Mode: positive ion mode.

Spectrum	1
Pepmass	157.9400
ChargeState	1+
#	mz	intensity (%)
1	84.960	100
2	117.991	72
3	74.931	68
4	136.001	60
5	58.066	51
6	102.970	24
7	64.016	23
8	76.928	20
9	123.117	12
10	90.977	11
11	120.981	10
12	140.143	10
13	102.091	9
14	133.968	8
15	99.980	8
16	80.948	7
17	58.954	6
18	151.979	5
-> No confident match or formula. Elutes at 0.3 min.

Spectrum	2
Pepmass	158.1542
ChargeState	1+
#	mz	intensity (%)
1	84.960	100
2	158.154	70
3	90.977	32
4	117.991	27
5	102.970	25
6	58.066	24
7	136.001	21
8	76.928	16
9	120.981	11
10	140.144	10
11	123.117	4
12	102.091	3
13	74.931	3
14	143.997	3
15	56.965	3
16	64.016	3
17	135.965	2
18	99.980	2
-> Ion formula probably C9H20NO+. Some main peaks are unassigned, so the spectrum may be mixed. Elutes at 0.3 min.

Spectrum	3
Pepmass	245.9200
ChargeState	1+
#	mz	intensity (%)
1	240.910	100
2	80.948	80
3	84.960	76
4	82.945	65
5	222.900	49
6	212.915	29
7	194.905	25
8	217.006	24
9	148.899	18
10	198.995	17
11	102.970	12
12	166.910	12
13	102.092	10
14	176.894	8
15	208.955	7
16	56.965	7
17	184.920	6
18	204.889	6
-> Likely inorganic or metal-containing ion. (p = 0.80). Elutes at 0.3 min.

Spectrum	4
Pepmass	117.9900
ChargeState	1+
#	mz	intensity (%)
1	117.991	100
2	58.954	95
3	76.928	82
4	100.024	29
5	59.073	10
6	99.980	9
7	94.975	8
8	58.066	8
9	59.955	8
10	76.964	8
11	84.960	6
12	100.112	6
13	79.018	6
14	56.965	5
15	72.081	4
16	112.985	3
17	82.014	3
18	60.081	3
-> Reads as magnesium adduct ion (MgC2H5NOCl+). A better scan would help confirm this. (p = 0.71). Elutes at 0.2 min.

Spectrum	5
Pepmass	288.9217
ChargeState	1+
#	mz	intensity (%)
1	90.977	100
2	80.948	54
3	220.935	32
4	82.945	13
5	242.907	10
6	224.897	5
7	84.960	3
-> Likely inorganic or metal-containing ion. (p = 0.80). Elutes at 0.2 min.

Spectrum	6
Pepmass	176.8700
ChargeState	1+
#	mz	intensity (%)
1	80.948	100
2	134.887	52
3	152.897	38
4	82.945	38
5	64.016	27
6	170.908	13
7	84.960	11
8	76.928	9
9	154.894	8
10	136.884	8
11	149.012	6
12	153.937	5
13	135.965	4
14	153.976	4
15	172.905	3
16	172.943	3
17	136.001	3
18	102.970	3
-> Likely inorganic or metal-containing ion. (p = 0.80). Elutes at 0.3 min.

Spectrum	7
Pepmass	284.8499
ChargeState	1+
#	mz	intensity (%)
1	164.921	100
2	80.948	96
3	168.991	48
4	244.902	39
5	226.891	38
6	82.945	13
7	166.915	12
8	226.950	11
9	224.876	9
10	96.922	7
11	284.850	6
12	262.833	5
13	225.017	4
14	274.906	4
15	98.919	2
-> Likely inorganic or metal-containing ion. (p = 0.80). Elutes at 0.2 min.

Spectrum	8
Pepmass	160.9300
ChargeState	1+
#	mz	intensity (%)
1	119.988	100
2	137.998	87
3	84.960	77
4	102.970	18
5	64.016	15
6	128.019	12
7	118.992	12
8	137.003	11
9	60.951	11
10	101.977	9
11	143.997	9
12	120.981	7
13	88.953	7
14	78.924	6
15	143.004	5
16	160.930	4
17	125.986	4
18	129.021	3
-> Likely inorganic or metal-containing ion. (p = 0.80). Elutes at 0.3 min.

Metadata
Source given for the study: environmental samples
Acquired on: Q Exactive
Preparation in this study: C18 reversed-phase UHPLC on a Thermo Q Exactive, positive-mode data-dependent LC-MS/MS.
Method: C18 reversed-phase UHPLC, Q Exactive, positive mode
Project: EMP 500 Metabolomics
